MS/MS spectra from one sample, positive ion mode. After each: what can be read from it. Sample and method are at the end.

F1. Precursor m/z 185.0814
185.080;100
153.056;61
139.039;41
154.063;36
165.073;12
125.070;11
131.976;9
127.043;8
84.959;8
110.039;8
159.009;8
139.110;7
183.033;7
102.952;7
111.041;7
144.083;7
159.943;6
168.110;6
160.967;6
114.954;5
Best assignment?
Ion C9H13O4+, likely [M+H]+ of C9H12O4; structure open. Eluted at 1.9 min.

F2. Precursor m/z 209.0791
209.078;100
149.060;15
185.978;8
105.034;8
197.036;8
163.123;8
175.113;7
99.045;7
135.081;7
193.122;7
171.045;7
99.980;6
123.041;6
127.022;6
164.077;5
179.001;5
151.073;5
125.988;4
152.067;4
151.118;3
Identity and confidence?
Ion formula probably C9H14NaO4+. A better scan would help confirm this. Eluted at 2.0 min.

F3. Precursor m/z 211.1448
211.144;100 "precursor"
193.133;68 "C11H17N2O+ (H2O lost)"
165.140;22 "C10H17N2+ (CH2O2 lost)"
149.059;19
194.136;15
195.150;13
105.033;12 "C7H5O+ (C4H14N2O lost)"
180.010;6
201.058;6
133.075;5
82.050;4
153.997;4
176.072;4
197.017;4
123.120;3
111.049;3
166.143;3
193.104;3
166.090;3
Best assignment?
Composition C11H19N2O2+; not identified further. A better scan would help confirm this. Eluted at 1.9 min.

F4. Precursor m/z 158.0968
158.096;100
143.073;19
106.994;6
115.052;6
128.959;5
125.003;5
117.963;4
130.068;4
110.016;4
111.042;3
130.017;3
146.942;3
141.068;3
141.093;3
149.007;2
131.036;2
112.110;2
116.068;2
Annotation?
Ion formula probably C11H12N+. May be an in-source fragment. Eluted at 1.8 min.

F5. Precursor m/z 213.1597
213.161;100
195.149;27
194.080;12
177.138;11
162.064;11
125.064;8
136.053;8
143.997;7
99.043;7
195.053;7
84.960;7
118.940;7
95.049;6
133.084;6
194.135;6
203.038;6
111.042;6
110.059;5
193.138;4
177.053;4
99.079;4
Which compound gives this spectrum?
Ion formula probably C11H21N2O2+. Eluted at 1.9 min.

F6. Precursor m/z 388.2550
371.228;100 "C16H35O9+ (NH3 lost)"
89.059;28 "C4H9O2+ (*CCOCCO)"
133.086;26 "C6H13O3+ (*CCOCCOCCO)"
372.230;15
388.254;14 "precursor"
177.113;13 "C8H17O4+ (*CCOCCOCCOCCO)"
221.139;8
371.172;4
What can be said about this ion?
Likely Octaethylene glycol, OCCOCCOCCOCCOCCOCCOCCOCCO (C16H34O9, [M+NH4]+). Eluted at 2.3 min.
Chance of each structure for C16H34O9 [M+NH4]+: Octaethylene glycol, OCCOCCOCCOCCOCCOCCOCCOCCO: 0.88 | something else: 0.12

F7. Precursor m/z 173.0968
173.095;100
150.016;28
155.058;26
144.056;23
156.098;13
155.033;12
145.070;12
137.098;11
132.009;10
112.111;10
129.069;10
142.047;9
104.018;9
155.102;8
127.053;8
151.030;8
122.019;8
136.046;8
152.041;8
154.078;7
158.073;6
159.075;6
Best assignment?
Ion formula probably C12H13O+. May be an in-source fragment. Eluted at 1.8 min.

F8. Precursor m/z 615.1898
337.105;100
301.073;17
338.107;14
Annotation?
Unassigned. Eluted at 2.2 min.

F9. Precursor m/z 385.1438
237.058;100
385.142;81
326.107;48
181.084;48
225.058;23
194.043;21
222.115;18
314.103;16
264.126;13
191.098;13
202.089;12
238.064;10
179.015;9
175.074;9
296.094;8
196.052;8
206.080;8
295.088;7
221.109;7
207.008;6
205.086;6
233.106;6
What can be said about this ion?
Ion formula probably C17H25N2O6S+. Eluted at 1.8 min.

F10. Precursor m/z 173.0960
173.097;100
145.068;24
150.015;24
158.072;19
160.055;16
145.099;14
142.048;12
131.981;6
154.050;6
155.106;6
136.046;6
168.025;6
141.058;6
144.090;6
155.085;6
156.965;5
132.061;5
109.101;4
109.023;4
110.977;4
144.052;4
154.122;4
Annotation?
Ion formula probably C12H13O+. May be an in-source fragment. Eluted at 1.8 min.

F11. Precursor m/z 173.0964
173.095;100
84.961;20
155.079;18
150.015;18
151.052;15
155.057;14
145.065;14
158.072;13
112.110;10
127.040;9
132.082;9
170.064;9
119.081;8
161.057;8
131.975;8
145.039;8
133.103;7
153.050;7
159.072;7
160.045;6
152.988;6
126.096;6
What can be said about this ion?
Ion formula probably C12H13O+. May be an in-source fragment. Eluted at 1.8 min.

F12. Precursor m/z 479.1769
227.091;100 "C11H15O5+"
209.080;93 "C11H13O4+"
281.104;67
185.081;67 "C9H13O4+"
197.081;58 "C10H13O4+"
167.074;35
194.057;33 "C10H10O4+•"
251.090;30
299.116;28
178.062;27 "C10H10O3+•"
153.052;21
133.049;19 "C5H9O4+"
182.059;19
263.090;19
186.086;17
170.055;16
228.092;15
220.074;14 "C12H12O4+•"
222.091;12
223.100;12
184.074;12 "C9H12O4+•"
210.084;11
What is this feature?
[M+H]+ of C20H30O13; probably Kelampayoside A, COc1cc(OC2OC(COC3OCC(O)(CO)C3O)C(O)C(O)C2O)cc(OC)c1OC or a near isomer. Likely class: Organooxygen compounds. Eluted at 2.1 min.
Chance of each structure for C20H30O13 [M+H]+: Kelampayoside A, COc1cc(OC2OC(COC3OCC(O)(CO)C3O)C(O)C(O)C2O)cc(OC)c1OC: 0.24 | COc1cc(OC2OC(COC3OCC(O)C(O)C3O)C(O)C(O)C2O)cc(OC)c1OC: 0.03 | something else: 0.73

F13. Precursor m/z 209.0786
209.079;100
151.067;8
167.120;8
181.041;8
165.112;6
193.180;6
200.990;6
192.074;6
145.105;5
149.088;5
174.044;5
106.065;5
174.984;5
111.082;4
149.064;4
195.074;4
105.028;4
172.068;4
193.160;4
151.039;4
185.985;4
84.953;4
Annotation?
Ion formula probably C9H14NaO4+. A better scan would help confirm this. Eluted at 2.2 min.

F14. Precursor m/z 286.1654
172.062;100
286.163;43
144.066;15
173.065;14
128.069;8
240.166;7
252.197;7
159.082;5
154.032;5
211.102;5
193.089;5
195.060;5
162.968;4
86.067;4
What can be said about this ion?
Ion formula probably C14H24NO5+. A better scan would help confirm this. Some main peaks are unassigned, so the spectrum may be mixed. Eluted at 2.3 min.

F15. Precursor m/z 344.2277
327.203;100 "C14H31O8+ (NH3 lost)"
163.076;61 "C10H11O2+ (C4H23NO6 lost)"
89.059;44 "C4H9O2+ (*CCOCCO)"
133.086;32 "C6H13O3+ (*CCOCCOCCO)"
328.205;15
105.034;15 "C7H5O+"
344.225;13 "precursor"
177.115;10
283.173;6
134.090;5
178.118;4
Best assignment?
Likely heptaethylene glycol, OCCOCCOCCOCCOCCOCCOCCO (C14H30O8, [M+NH4]+). Likely class: Organooxygen compounds. Eluted at 2.1 min.
Chance of each structure for C14H30O8 [M+NH4]+: heptaethylene glycol, OCCOCCOCCOCCOCCOCCOCCO: 0.90 | something else: 0.10

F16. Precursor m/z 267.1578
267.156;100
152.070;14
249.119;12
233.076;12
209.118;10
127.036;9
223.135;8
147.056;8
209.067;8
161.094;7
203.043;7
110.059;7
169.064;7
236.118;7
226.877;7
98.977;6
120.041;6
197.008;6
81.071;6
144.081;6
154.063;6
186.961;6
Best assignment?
Ion formula probably C13H24NaO4+. A better scan would help confirm this. Eluted at 2.4 min.

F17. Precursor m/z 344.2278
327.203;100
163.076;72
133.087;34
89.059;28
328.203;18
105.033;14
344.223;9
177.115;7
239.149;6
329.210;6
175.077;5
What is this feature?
Composition C14H34NO8+; not identified further. Eluted at 2.1 min.

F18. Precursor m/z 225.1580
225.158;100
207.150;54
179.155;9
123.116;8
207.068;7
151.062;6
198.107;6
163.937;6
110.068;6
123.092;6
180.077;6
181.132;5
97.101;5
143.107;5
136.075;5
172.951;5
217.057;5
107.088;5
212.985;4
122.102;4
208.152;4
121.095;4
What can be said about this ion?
By mass alone: 143.107 C8H15O2+, 123.092 C7H11N2+, 97.101 C7H13+. Eluted at 2.3 min.

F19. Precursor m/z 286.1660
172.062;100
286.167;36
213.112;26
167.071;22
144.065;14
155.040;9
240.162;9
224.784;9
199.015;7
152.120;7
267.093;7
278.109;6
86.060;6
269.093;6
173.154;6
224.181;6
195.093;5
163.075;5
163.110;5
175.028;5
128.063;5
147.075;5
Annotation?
Composition C14H24NO5+; not identified further. A better scan would help confirm this. Eluted at 2.3 min.

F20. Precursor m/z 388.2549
371.227;100 "C16H35O9+ (NH3 lost)"
89.060;57 "C4H9O2+ (*CCOCCO)"
388.256;49 "precursor"
133.085;30
177.112;19 "C8H17O4+ (*CCOCCOCCOCCO)"
239.149;17 "C10H23O6+ (*OCCOCCOCCOCCOCCO)"
267.123;11
386.139;10
211.062;10
291.101;9
152.106;9
372.240;9
373.237;9
205.013;8
355.117;8
239.090;8
175.105;8
177.003;8
283.157;8
326.219;8
327.053;8
327.200;8
Which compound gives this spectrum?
Likely Octaethylene glycol, OCCOCCOCCOCCOCCOCCOCCOCCO (C16H34O9, [M+NH4]+). Eluted at 2.3 min.
Chance of each structure for C16H34O9 [M+NH4]+: Octaethylene glycol, OCCOCCOCCOCCOCCOCCOCCOCCO: 0.83 | something else: 0.17

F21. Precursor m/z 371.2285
89.060;100 "C4H9O2+"
133.087;87 "C6H13O3+"
177.114;61
371.232;38 "precursor"
221.134;10
134.090;8
327.204;7
309.111;7
369.147;6
263.081;6
215.094;5
286.198;5
225.099;5
316.177;5
261.131;4
289.081;4
158.172;4
224.043;4
334.199;4
What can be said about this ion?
Composition C16H35O9+; not identified further. A better scan would help confirm this. Eluted at 2.3 min.

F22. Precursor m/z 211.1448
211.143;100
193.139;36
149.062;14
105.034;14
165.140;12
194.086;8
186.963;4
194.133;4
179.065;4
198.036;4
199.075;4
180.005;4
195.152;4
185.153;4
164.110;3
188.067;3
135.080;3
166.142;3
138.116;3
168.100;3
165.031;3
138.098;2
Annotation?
Composition C11H19N2O2+; not identified further. A better scan would help confirm this. Eluted at 1.9 min.

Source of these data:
Organism: Homo sapiens
Acquired on: maXis
Material: feces
Project: Danone fermentation study
Tags: fecal, fermentation, fermented foods
